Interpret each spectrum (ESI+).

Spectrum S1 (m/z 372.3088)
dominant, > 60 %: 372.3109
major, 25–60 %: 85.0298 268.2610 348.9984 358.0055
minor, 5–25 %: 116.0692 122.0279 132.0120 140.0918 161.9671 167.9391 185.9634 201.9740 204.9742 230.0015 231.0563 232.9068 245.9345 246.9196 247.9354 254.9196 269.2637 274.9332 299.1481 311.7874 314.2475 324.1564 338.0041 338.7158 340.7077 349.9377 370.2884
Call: Ion formula C21H42NO4+; adduct and structure open. A better scan would help confirm this. Some main peaks are unassigned, so the spectrum may be mixed. tR 329 s.

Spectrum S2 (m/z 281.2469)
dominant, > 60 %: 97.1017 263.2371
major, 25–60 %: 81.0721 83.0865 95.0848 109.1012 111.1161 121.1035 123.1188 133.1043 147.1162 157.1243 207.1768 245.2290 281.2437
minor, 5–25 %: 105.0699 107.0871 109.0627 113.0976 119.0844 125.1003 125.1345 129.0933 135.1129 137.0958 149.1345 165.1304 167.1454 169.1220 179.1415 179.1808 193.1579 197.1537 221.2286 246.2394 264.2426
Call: Ion formula C18H33O2+; adduct and structure open. tR 357 s.

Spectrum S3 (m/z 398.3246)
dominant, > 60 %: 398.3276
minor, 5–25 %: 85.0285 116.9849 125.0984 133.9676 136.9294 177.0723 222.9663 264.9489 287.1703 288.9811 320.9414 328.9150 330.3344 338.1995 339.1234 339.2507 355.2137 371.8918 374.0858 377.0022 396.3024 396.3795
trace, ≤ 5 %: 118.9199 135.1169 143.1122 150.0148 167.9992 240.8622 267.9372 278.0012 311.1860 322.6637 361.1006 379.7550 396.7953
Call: Tentative composition C23H44NO4+. A better scan would help confirm this. tR 343 s.

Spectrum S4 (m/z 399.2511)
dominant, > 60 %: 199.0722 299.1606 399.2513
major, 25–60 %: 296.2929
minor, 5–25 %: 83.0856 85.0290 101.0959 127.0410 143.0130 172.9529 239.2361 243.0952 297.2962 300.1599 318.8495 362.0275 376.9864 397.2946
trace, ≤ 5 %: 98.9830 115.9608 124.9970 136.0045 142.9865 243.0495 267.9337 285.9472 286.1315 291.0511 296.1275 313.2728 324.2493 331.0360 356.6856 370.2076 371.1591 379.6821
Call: Likely Tri(butoxyethyl)phosphate, CCCCOCCOP(=O)(OCCOCCCC)OCCOCCCC or a close isomer (C18H39O7P, [M+H]+). Class: Organic phosphoric acids and derivatives. tR 356 s.
Assigned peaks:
- 83.0856: C6H11+
- 85.0290: C4H5O2+
- 101.0959: C6H13O+
- 199.0722: C6H16O5P+
- 239.2361: C16H31O+
- 299.1606: C12H28O6P+
- 399.2513: C18H40O7P+ (precursor)
Structure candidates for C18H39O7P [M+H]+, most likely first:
- 0.54 Tri(butoxyethyl)phosphate, CCCCOCCOP(=O)(OCCOCCCC)OCCOCCCC
- 0.17 tris[1-(2-methylpropoxy)ethyl] phosphate, CC(C)COC(C)OP(=O)(OC(C)OCC(C)C)OC(C)OCC(C)C
- 0.29 other

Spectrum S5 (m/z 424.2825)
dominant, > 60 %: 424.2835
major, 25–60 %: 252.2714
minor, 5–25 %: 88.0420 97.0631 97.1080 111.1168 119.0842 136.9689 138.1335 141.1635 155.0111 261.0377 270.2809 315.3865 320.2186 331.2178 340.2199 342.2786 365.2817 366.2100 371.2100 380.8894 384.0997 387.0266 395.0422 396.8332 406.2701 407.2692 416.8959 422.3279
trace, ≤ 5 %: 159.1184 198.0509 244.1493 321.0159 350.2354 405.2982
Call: Tentative composition C20H43NO6P+. A better scan would help confirm this. tR 346 s.

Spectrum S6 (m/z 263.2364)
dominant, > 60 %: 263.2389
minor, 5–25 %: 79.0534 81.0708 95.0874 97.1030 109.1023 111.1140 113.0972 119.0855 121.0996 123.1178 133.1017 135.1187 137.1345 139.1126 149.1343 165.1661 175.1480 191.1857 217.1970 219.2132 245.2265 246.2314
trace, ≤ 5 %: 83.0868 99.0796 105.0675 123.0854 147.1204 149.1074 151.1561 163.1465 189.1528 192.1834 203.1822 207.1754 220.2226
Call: Ion formula C18H31O+; adduct and structure open. A better scan would help confirm this. tR 357 s.

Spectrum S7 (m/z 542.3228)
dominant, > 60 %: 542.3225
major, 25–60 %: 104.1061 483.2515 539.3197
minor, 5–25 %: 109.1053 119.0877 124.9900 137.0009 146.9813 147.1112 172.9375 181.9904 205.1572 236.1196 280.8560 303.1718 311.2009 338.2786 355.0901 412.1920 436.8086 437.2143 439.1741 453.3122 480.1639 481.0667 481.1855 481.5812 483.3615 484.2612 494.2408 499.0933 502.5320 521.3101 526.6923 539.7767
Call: Ion formula C26H50NNaO7P+; adduct and structure open. A better scan would help confirm this. tR 349 s.

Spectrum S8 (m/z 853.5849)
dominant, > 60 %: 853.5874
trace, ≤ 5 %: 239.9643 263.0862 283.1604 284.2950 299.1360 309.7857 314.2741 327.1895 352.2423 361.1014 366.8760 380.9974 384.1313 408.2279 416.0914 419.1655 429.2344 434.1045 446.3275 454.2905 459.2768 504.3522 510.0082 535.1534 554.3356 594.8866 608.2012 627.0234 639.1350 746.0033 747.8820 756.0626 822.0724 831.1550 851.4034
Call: Ion formula C42H86NaO15+; adduct and structure open. This ion alone may not settle the call. tR 355 s.

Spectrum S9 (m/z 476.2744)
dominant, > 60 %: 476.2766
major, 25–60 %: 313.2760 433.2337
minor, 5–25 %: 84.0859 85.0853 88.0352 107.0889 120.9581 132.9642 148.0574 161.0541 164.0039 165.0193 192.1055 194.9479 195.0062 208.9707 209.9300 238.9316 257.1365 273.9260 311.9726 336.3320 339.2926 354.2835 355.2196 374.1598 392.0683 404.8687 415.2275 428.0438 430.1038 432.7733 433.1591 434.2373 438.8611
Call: A weak lead: LPE 16:0, C21H44NO7P, [M+Na]+. tR 351 s.

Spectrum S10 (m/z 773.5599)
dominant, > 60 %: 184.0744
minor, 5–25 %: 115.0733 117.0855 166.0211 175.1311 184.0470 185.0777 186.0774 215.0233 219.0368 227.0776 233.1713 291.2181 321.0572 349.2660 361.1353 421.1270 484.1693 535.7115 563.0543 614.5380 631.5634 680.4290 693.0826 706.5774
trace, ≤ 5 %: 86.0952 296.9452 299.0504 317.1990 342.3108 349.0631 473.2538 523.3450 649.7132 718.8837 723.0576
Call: A weak lead: SM 40:8;O2, C45H77N2O6P, [M+H]+. tR 340 s.
Assigned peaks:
- 184.0744: C5H15NO4P+
- 317.1990: C15H30N2O3P+

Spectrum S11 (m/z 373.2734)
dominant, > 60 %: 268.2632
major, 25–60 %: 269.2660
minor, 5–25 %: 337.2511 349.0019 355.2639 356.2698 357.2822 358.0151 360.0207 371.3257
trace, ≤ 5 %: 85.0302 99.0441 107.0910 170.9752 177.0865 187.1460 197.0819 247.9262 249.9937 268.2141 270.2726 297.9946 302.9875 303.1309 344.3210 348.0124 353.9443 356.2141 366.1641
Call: Tentative composition C24H37O3+. Some main peaks are unassigned, so the spectrum may be mixed. tR 318 s.

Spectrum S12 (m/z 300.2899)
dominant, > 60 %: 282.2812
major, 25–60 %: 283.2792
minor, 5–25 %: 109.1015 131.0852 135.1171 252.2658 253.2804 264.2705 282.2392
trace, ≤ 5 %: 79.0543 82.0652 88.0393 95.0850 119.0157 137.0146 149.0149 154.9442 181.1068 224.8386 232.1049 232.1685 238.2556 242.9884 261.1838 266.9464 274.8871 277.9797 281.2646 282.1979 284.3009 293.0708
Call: Likely formula C18H37NO2 ([M+H]+, ion C18H38NO2+). tR 325 s.
Assigned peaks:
- 88.0393: C3H6NO2+
- 109.1015: C8H13+
- 135.1171: C10H15+
- 264.2705: C18H34N+ (loss of 2 H2O)
- 282.2812: C18H36NO+ (loss of H2O)

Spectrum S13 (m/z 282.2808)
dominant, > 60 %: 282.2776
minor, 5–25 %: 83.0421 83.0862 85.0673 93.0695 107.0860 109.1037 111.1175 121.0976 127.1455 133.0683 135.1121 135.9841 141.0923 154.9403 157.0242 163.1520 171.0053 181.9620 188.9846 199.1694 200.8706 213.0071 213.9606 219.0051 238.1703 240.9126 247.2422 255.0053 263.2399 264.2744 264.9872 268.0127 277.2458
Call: Tentative composition C18H36NO+. A better scan would help confirm this. tR 327 s.

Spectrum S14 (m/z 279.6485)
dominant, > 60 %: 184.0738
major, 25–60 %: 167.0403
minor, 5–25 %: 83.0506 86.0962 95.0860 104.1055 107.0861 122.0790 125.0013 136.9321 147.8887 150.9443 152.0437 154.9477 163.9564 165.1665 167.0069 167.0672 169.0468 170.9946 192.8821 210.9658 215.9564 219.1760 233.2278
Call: No confident formula. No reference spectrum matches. tR 350 s.

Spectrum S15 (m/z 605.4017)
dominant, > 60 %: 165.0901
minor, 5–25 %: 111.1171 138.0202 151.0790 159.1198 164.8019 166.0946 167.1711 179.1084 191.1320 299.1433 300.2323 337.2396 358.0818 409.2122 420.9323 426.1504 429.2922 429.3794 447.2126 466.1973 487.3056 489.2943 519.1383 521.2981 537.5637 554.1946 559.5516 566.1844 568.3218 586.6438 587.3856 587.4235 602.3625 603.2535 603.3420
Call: Tentative composition C35H57O8+. A better scan would help confirm this. tR 320 s.

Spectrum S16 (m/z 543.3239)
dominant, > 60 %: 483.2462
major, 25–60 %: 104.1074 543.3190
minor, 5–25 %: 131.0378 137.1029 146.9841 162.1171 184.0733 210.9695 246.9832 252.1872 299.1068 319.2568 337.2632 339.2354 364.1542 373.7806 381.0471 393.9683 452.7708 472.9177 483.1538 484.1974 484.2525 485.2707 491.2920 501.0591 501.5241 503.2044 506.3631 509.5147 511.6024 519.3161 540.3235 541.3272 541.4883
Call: Tentative composition C26H50NNaO7P+. What was isolated is the M+1 isotope of that ion. tR 349 s.

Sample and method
Source: Homo sapiens
Acquired on: impact
Study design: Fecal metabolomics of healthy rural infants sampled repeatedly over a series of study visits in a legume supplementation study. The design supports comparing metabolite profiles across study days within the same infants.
Time: day 2
Material: feces
Extract: ethanol-water (9:1)
Method: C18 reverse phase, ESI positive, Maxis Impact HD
Clinical group: healthy
Dataset: Malawi Legume Study
